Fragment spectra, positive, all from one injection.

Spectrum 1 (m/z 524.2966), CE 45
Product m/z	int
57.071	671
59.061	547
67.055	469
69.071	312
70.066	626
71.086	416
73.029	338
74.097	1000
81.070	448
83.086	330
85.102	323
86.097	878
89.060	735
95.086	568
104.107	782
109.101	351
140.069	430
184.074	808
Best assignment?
Low-mass fragments fit 109.101 C8H13+, 104.107 C5H14NO+, 95.086 C7H11+, 89.060 C4H9O2+, 81.070 C6H9+. No formula scored well. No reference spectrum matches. Eluted at 8 s.

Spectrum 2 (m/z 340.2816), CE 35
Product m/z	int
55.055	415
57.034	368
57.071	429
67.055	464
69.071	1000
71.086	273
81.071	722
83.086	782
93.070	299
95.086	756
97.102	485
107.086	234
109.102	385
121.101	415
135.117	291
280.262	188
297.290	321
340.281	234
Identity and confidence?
Low-mass fragments fit 135.117 C10H15+, 121.101 C9H13+, 109.102 C8H13+, 107.086 C8H11+, 97.102 C7H13+, 95.086 C7H11+, 93.070 C7H9+. No formula scored well. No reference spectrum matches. The spectrum may be mixed. Eluted at 56 s.

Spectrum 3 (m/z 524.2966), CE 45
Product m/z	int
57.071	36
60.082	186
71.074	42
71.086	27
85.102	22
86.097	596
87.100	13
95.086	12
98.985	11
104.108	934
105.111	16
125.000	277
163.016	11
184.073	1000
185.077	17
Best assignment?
A weak lead: PC 16:1;O, C24H46NO9P, [M+H]+. Eluted at 97 s.
Assigned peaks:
  m/z 86.097 C5H12N+
  m/z 104.108 C5H14NO+
  m/z 125.000 C2H6O4P+
  m/z 184.073 C5H15NO4P+

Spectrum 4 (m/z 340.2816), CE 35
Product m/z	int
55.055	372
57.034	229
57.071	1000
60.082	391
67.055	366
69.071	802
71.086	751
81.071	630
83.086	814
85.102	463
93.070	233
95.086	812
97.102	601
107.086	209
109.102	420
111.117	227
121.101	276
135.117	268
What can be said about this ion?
Best ion formula, uncertain: C20H38NO3+. Eluted at 106 s.
Assigned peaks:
  m/z 60.082 C3H10N+
  m/z 67.055 C5H7+
  m/z 69.071 C5H9+
  m/z 71.086 C5H11+
  m/z 81.071 C6H9+
  m/z 83.086 C6H11+
  m/z 85.102 C6H13+
  m/z 93.070 C7H9+
  m/z 95.086 C7H11+
  m/z 97.102 C7H13+
  m/z 107.086 C8H11+
  m/z 109.102 C8H13+
  m/z 111.117 C8H15+
  m/z 121.101 C9H13+
  m/z 135.117 C10H15+

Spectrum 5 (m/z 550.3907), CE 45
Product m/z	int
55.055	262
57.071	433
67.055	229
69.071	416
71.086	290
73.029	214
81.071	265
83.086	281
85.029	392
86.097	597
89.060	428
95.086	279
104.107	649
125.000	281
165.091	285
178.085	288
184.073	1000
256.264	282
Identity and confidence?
Low-mass fragments fit 104.107 C5H14NO+, 95.086 C7H11+, 89.060 C4H9O2+. No formula scored well. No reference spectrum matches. The spectrum may be mixed. Eluted at 124 s.

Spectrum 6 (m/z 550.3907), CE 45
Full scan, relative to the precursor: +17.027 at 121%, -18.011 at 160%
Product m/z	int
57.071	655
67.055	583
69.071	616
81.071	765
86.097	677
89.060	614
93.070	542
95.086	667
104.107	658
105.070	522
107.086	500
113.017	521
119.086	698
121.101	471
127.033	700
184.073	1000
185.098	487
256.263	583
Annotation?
Low-mass fragments fit 121.101 C9H13+, 119.086 C9H11+, 107.086 C8H11+, 105.070 C8H9+, 104.107 C5H14NO+, 95.086 C7H11+, 93.070 C7H9+, 89.060 C4H9O2+. No formula scored well. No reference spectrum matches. Eluted at 144 s.

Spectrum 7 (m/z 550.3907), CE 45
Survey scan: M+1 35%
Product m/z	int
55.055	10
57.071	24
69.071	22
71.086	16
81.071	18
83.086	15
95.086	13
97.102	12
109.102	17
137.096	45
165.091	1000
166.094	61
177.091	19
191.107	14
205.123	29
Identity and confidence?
Ranked ion formulas (unconfirmed): C35H52NO4+ 0.14. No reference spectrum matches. Eluted at 207 s.

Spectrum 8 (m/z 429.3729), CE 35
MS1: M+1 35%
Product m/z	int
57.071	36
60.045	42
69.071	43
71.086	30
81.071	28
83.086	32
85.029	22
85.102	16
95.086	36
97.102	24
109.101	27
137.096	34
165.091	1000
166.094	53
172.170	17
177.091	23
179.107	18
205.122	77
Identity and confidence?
Ion C29H49O2+, likely [M+H]+ of C29H48O2; structure open. Likely class: Prenol lipids. Eluted at 209 s.
Ranked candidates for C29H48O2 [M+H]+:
  0.19 Cc1c(C)c2c(c(C)c1O)CCC(C)(C=CCC(C)CCCC(C)CCCC(C)C)O2
  0.05 Cc1c(C)c2c(c(C)c1O)CCC(C)(CCCC(C)CCCC(C)CCC1CC1C)O2
  0.04 C=C(C)C(CCC(C)CCCC(C)C)CCC1(C)CCc2c(C)c(O)c(C)c(C)c2O1
  0.03 CCCCCCCCCCCCCC=CCC1(C)CCc2c(C)c(O)c(C)c(C)c2O1
  0.69 something else
Assigned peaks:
  m/z 69.071 C5H9+
  m/z 165.091 C10H13O2+
  m/z 205.122 C13H17O2+

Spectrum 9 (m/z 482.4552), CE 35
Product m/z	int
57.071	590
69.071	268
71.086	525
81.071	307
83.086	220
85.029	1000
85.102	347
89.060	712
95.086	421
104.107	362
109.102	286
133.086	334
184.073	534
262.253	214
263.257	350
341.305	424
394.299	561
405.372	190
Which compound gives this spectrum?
Low-mass fragments fit 133.086 C6H13O3+, 109.102 C8H13+, 104.107 C5H14NO+, 95.086 C7H11+. No formula scored well. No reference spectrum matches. Eluted at 222 s.

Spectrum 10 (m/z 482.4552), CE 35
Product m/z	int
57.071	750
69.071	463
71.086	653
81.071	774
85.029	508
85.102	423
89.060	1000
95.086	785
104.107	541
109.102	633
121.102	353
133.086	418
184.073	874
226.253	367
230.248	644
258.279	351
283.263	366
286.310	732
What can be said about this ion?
Low-mass fragments fit 133.086 C6H13O3+, 121.102 C9H13+, 109.102 C8H13+, 104.107 C5H14NO+, 95.086 C7H11+. No formula scored well. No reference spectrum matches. Eluted at 244 s.

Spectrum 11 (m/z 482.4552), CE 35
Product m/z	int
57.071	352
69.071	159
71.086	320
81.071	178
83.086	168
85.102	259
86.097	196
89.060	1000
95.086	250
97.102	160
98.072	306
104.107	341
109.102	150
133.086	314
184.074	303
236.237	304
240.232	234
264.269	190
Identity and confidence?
Low-mass fragments fit 133.086 C6H13O3+, 109.102 C8H13+, 104.107 C5H14NO+, 97.102 C7H13+, 95.086 C7H11+, 89.060 C4H9O2+, 86.097 C5H12N+, 83.086 C6H11+, 69.071 C5H9+. No formula scored well. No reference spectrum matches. Eluted at 330 s.

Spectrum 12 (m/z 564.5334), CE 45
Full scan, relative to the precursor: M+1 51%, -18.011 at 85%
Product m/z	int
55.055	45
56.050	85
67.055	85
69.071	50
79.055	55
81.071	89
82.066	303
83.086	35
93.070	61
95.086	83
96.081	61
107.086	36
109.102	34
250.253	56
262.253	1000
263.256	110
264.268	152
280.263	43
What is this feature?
A weak lead: Cer 36:2;O2, C36H69NO3, [M+H]+. Eluted at 473 s.
Assigned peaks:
  m/z 67.055 C5H7+
  m/z 69.071 C5H9+
  m/z 79.055 C6H7+
  m/z 81.071 C6H9+
  m/z 82.066 C5H8N+
  m/z 93.070 C7H9+
  m/z 95.086 C7H11+
  m/z 96.081 C6H10N+
  m/z 250.253 C17H32N+
  m/z 262.253 C18H32N+
  m/z 264.268 C18H34N+
  m/z 280.263 C18H34NO+

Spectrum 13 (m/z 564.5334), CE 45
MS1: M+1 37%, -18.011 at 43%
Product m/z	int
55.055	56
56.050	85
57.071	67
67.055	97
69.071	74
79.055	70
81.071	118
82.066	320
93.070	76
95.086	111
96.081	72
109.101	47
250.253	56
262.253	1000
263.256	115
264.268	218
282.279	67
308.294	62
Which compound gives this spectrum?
A weak lead: Cer 36:2;O2, C36H69NO3, [M+H]+. Eluted at 503 s.
Assigned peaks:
  m/z 67.055 C5H7+
  m/z 69.071 C5H9+
  m/z 79.055 C6H7+
  m/z 81.071 C6H9+
  m/z 82.066 C5H8N+
  m/z 93.070 C7H9+
  m/z 95.086 C7H11+
  m/z 96.081 C6H10N+
  m/z 109.101 C8H13+
  m/z 250.253 C17H32N+
  m/z 262.253 C18H32N+
  m/z 264.268 C18H34N+
  m/z 282.279 C18H36NO+
  m/z 308.294 C20H38NO+

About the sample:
Organism or sample type: Homo sapiens
Mass spectrometer: Thermo LTQ XL
Material: lung tissue
Sample: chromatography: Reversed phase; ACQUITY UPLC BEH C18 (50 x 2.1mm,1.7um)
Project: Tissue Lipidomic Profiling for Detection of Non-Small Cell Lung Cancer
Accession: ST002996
